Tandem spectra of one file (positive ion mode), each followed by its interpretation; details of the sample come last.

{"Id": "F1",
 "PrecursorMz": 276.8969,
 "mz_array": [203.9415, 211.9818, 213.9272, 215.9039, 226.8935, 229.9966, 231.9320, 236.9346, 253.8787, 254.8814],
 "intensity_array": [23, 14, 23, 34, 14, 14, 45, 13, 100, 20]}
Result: Reads as inorganic or metal-containing ion. Eluted at 10.5 min.

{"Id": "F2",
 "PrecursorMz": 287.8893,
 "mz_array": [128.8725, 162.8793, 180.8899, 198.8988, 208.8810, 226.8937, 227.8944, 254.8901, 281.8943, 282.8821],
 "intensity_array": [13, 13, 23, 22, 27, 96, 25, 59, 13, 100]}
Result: Reads as inorganic or metal-containing ion. Eluted at 10.4 min.

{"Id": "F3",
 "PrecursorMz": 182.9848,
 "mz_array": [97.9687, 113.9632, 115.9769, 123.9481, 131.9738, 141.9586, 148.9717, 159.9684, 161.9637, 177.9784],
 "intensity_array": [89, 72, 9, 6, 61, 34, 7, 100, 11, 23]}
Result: Reads as inorganic or metal-containing ion. Eluted at 10.3 min.

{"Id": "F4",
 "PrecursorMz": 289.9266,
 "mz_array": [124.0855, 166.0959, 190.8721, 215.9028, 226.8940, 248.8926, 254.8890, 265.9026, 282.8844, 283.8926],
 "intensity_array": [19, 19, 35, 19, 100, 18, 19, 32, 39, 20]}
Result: Reads as inorganic or metal-containing ion. Eluted at 10.2 min.

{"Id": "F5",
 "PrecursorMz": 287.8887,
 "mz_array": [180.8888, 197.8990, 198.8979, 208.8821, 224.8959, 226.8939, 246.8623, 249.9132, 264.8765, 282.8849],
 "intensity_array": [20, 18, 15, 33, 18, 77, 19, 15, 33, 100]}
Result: Reads as inorganic or metal-containing ion. Eluted at 10.4 min.

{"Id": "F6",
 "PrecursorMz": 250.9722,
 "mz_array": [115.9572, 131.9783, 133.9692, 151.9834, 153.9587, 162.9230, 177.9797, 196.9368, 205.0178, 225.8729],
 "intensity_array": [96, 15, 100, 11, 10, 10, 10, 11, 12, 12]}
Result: Reads as inorganic or metal-containing ion. Eluted at 10.3 min.

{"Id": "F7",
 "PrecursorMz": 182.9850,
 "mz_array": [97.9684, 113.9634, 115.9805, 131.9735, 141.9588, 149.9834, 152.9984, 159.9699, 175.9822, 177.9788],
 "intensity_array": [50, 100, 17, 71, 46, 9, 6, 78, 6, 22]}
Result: Reads as inorganic or metal-containing ion. Eluted at 10.4 min.

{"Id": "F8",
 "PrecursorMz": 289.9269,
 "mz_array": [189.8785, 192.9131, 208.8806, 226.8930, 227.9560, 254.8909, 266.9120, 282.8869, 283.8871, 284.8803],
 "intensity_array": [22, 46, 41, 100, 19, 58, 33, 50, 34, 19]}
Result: Reads as inorganic or metal-containing ion. Eluted at 10.3 min.

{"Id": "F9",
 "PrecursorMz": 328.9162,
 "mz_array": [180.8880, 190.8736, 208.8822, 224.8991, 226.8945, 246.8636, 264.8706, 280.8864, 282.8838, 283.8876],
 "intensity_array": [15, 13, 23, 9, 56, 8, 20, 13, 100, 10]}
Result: Reads as inorganic or metal-containing ion. Eluted at 10.3 min.

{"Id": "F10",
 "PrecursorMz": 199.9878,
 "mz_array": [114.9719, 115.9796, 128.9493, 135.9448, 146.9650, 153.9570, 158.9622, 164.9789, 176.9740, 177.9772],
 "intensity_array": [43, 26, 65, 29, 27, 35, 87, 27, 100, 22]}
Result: Reads as inorganic or metal-containing ion. Eluted at 10.4 min.

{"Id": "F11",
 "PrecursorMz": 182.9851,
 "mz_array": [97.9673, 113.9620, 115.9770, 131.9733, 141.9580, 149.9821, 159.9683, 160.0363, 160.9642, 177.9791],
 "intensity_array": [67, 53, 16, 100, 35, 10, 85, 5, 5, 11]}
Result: Reads as inorganic or metal-containing ion. Eluted at 10.3 min.

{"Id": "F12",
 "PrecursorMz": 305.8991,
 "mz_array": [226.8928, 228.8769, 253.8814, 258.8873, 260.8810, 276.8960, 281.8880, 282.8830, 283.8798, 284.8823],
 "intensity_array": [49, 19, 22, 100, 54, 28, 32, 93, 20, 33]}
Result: Reads as inorganic or metal-containing ion. Eluted at 10.2 min.

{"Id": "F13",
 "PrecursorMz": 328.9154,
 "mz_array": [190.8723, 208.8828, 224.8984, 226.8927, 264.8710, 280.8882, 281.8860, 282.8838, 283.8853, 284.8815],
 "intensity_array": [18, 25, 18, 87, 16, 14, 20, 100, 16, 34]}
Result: Reads as inorganic or metal-containing ion. Eluted at 10.2 min.

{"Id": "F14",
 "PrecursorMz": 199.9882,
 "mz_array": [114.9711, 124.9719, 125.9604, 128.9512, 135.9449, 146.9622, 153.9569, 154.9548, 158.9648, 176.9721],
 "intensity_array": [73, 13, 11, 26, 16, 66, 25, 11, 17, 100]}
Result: Reads as inorganic or metal-containing ion. Eluted at 10.5 min.

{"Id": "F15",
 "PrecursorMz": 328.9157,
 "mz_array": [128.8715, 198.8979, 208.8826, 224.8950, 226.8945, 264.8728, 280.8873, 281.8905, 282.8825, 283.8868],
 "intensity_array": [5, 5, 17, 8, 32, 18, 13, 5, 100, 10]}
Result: Reads as inorganic or metal-containing ion. Eluted at 10.3 min.

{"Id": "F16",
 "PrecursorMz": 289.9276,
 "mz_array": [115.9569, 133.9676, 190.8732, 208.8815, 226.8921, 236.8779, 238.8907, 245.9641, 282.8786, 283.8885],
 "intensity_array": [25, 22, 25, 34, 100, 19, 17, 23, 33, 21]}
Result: Reads as inorganic or metal-containing ion. Eluted at 10.3 min.

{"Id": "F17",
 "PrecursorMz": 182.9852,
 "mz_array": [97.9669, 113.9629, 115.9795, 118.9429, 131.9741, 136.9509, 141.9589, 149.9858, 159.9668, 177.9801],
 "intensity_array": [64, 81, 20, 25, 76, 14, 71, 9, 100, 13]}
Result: Reads as inorganic or metal-containing ion. Eluted at 10.4 min.

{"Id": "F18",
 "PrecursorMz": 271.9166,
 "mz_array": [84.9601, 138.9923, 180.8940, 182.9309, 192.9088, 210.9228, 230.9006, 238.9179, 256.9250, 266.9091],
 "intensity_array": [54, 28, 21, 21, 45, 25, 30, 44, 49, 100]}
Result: Reads as inorganic or metal-containing ion. Eluted at 10.3 min.

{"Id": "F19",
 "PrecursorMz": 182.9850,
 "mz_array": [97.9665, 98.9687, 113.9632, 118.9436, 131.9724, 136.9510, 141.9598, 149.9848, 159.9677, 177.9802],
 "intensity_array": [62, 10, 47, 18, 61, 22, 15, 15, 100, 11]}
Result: Reads as inorganic or metal-containing ion. Eluted at 10.3 min.

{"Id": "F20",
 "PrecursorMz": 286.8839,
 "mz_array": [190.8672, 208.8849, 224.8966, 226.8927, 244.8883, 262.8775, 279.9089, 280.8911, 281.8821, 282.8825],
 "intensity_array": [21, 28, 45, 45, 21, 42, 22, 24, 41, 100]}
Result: Reads as inorganic or metal-containing ion. Eluted at 10.2 min.

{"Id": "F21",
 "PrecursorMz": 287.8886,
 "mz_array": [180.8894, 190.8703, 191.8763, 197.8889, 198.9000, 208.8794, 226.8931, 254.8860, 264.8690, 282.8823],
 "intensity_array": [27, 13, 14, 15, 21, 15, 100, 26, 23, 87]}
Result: Reads as inorganic or metal-containing ion. Eluted at 10.3 min.

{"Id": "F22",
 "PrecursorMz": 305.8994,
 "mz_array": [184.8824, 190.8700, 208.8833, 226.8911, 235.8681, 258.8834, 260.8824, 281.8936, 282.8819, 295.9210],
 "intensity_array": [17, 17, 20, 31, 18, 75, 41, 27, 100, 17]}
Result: Reads as inorganic or metal-containing ion. Eluted at 10.2 min.

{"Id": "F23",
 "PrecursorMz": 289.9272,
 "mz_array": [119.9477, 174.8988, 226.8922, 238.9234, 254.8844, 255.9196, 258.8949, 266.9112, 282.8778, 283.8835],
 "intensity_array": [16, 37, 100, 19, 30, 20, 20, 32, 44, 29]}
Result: Reads as inorganic or metal-containing ion. Eluted at 10.2 min.

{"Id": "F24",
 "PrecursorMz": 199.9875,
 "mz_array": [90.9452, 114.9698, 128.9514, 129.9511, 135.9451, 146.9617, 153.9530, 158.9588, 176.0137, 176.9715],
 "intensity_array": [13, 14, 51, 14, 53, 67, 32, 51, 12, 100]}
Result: Reads as inorganic or metal-containing ion. Eluted at 10.5 min.

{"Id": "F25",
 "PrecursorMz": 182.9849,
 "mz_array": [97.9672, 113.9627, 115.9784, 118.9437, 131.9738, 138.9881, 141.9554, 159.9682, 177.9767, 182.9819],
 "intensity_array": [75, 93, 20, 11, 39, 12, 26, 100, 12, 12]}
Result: Reads as inorganic or metal-containing ion. Eluted at 10.2 min.

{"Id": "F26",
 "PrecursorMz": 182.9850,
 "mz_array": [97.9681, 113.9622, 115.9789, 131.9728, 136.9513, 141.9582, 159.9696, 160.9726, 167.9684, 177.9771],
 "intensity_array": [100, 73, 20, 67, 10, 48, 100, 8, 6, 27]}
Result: Reads as inorganic or metal-containing ion. Eluted at 10.4 min.

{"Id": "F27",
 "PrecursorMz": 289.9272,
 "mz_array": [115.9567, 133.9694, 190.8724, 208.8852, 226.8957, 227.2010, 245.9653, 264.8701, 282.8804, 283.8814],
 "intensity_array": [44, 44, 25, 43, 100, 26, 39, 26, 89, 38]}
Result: Reads as inorganic or metal-containing ion. Eluted at 10.3 min.

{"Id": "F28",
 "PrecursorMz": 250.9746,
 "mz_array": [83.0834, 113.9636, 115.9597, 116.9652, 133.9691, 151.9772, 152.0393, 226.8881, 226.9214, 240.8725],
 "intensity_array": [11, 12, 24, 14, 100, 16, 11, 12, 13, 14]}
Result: Reads as inorganic or metal-containing ion. Eluted at 10.4 min.

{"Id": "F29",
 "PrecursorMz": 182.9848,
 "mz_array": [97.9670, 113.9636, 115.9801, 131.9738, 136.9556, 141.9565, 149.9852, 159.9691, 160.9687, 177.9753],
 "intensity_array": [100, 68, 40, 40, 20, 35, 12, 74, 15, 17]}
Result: Reads as inorganic or metal-containing ion. Eluted at 10.4 min.

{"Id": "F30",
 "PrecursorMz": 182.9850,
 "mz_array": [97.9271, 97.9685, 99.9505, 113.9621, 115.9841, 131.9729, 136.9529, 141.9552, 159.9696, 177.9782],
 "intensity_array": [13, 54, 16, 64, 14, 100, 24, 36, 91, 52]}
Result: Reads as inorganic or metal-containing ion. Eluted at 10.2 min.

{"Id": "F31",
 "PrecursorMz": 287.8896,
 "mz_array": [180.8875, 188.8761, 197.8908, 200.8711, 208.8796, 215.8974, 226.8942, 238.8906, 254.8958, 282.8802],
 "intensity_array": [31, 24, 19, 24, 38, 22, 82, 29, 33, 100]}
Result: Reads as inorganic or metal-containing ion. Eluted at 10.4 min.

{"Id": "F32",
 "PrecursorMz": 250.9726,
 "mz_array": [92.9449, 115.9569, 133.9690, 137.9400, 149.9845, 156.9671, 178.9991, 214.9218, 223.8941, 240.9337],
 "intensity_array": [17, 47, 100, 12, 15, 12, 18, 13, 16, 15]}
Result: Reads as inorganic or metal-containing ion. Eluted at 10.4 min.

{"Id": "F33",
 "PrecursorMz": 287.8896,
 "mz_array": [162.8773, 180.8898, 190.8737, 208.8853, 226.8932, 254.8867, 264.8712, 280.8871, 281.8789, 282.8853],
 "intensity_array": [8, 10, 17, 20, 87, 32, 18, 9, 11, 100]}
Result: Reads as inorganic or metal-containing ion. Eluted at 10.4 min.

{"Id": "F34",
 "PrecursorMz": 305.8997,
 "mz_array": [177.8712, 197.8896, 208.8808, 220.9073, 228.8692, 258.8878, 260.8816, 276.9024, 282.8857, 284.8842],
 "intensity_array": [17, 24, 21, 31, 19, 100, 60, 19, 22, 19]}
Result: Reads as inorganic or metal-containing ion. Eluted at 10.2 min.

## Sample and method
Organism or sample type: Homo sapiens
Instrument: maXis
Sample: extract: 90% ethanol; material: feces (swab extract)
Dataset: AMG 500 09202016
